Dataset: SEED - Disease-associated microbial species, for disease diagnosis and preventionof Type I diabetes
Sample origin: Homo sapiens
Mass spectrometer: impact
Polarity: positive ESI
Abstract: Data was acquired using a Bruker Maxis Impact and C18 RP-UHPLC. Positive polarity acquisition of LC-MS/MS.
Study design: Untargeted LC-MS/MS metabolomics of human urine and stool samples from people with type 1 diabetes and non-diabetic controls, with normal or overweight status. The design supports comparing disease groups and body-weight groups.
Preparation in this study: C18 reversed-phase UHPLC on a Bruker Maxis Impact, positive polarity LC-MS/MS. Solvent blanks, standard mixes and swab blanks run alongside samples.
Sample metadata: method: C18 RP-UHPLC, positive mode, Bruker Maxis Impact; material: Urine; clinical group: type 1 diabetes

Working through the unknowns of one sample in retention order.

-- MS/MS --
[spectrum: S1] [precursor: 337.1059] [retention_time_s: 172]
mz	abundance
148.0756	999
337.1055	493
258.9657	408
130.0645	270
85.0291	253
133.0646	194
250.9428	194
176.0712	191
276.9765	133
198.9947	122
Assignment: The ion is C18H18NaO5+. This ion alone may not settle the call. Some main peaks are unassigned, so the spectrum may be mixed.

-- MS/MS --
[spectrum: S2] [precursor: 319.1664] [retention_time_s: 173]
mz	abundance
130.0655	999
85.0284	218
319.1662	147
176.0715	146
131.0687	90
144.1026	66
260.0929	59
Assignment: Tentatively C[N+](C)(C)CC(CC(=O)[O-])OC(=O)Cc1c[nH]c2ccccc12 (C17H22N2O4, [M+H]+). Likely class: Indoles and derivatives. Estimated probability 0.64.
Peaks:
85.0284 C4H5O2+
130.0655 C9H8N+
144.1026 C7H14NO2+
176.0715 C10H10NO2+
260.0929 C14H14NO4+
319.1662 precursor
Structure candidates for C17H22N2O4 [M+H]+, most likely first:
C[N+](C)(C)CC(CC(=O)[O-])OC(=O)Cc1c[nH]c2ccccc12: 0.64
something else: 0.36

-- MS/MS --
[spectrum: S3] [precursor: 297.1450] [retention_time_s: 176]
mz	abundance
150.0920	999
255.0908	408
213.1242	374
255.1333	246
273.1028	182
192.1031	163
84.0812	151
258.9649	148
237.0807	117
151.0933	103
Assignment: Ion C14H21N2O5+, likely [M+H]+ of C14H20N2O5; structure open. This scan alone may not settle the call. Estimated probability 0.72.
Peaks:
84.0812 C5H10N+
150.0920 C9H12NO+
192.1031 C11H14NO2+
213.1242 C10H17N2O3+

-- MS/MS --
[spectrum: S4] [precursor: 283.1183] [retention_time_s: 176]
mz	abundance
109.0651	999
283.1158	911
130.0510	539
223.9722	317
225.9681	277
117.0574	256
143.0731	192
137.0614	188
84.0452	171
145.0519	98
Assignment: Small ions: 109.0651 C7H9O+. No formula scored well. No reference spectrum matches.

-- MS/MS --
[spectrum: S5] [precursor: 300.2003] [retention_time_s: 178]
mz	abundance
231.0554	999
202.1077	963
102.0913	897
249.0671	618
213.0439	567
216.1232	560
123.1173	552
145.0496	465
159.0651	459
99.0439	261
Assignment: Small ions: 123.1173 C9H15+, 102.0913 C5H12NO+, 99.0439 C5H7O2+. No formula scored well. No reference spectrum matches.

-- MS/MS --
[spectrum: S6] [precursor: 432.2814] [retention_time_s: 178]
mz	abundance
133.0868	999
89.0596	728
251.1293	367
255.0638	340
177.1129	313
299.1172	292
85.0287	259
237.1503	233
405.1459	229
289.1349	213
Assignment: Best ion formula, uncertain: C18H42NO10+. This scan alone may not settle the call.

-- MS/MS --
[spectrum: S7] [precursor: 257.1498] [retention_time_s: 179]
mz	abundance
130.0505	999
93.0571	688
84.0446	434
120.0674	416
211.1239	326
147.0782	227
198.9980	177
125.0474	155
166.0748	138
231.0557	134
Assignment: Best ion formula, uncertain: C12H21N2O4+. Estimated probability 0.60.
Peaks:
84.0446 C4H6NO+
93.0571 C6H7N+•
125.0474 C6H7NO2+•
130.0505 C5H8NO3+
166.0748 C8H10N2O2+•
Structure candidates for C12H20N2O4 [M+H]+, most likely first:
5-amino-2-(hept-2-enoylamino)-5-oxopentanoic acid, CCCCC=CC(=O)NC(CCC(N)=O)C(=O)O (in silico): 0.11
N(2)-[(2E)-3-methylhex-2-enoyl]-glutamine, CCCC(C)=CC(=O)NC(CCC(N)=O)C(=O)O: 0.04
something else: 0.85

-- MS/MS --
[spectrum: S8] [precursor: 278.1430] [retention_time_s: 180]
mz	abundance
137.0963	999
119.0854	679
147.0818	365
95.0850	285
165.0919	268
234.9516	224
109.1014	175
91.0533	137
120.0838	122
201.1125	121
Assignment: Ion C12H24NO4S+, likely [M+NH4]+ of C12H20O4S; structure open. Estimated probability 0.77.
Peaks:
95.0850 C7H11+
109.1014 C8H13+
119.0854 C9H11+
137.0963 C9H13O+
165.0919 C10H13O2+
201.1125 C10H17O4+

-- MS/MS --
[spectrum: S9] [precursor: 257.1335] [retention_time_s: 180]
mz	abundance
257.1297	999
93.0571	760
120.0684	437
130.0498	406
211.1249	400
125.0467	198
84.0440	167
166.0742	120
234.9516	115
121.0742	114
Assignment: No formula scored well. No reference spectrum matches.

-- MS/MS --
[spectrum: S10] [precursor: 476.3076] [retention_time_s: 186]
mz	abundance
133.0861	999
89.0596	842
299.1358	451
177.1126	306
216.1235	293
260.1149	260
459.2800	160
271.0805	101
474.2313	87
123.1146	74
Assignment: Best ion formula, uncertain: C20H46NO11+. Likely class: Organooxygen compounds. Estimated probability 0.74.
Peaks:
89.0596 C4H9O2+
133.0861 C6H13O3+
177.1126 C8H17O4+
216.1235 C10H18NO4+
459.2800 C20H43O11+

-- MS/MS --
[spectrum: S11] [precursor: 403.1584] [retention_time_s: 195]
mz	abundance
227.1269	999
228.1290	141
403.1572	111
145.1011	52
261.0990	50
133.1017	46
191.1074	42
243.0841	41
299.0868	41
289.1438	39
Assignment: Best ion formula, uncertain: C16H28NaO10+.

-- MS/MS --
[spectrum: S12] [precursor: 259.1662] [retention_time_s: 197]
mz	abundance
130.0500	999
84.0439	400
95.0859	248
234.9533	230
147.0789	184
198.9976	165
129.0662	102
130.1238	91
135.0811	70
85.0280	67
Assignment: [M+H]+ of C12H22N2O4; probably Gln-C7:0, CCCCCCC(=O)NC(CCC(N)=O)C(=O)O or a near isomer. Likely class: Carboxylic acids and derivatives. Estimated probability 0.88.
Peaks:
84.0439 C4H6NO+
85.0280 C4H5O2+
95.0859 C7H11+
129.0662 C5H9N2O2+
130.0500 C5H8NO3+
130.1238 C7H16NO+
135.0811 C9H11O+
Structure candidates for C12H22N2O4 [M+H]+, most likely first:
Gln-C7:0, CCCCCCC(=O)NC(CCC(N)=O)C(=O)O: 0.19
4-methylhexanoylglutamine, CCC(C)CCC(=O)NC(CCC(N)=O)C(=O)O: 0.14
CC(C)CCCC(=O)NC(CCC(N)=O)C(=O)O (in silico): 0.05
something else: 0.62

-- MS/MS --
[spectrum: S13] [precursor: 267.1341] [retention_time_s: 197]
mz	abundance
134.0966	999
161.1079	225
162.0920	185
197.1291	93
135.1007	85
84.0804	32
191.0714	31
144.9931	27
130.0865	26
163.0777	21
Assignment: Best ion formula, uncertain: C13H19N2O4+. This scan alone may not settle the call. Estimated probability 0.64.
Peaks:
134.0966 C9H12N+
161.1079 C10H13N2+
162.0920 C10H12NO+
197.1291 C10H17N2O2+
Structure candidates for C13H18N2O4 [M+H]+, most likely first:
CC(=O)NC(CCCCn1cccc1C=O)C(=O)O (in silico): 0.11
something else: 0.89

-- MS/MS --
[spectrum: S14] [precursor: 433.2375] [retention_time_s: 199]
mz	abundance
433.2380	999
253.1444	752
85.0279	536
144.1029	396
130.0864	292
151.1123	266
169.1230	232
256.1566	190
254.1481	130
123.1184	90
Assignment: Best ion formula, uncertain: C20H37N2O6S+. Estimated probability 0.74.
Peaks:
85.0279 C4H5O2+
130.0864 C6H12NO2+
144.1029 C7H14NO2+
151.1123 C10H15O+
169.1230 C10H17O2+
253.1444 C14H21O4+
433.2380 precursor

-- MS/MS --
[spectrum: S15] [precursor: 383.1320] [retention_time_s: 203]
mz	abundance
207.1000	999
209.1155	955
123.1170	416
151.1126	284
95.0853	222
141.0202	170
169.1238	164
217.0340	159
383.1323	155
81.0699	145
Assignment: Ion C16H24NaO9+, likely [M+Na]+ of C16H24O9; structure open. This scan alone may not settle the call. Estimated probability 0.82.
Peaks:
81.0699 C6H9+
95.0853 C7H11+
123.1170 C9H15+
151.1126 C10H15O+
207.1000 C10H16NaO3+
209.1155 C10H18NaO3+
217.0340 C8H9O7+
383.1323 precursor
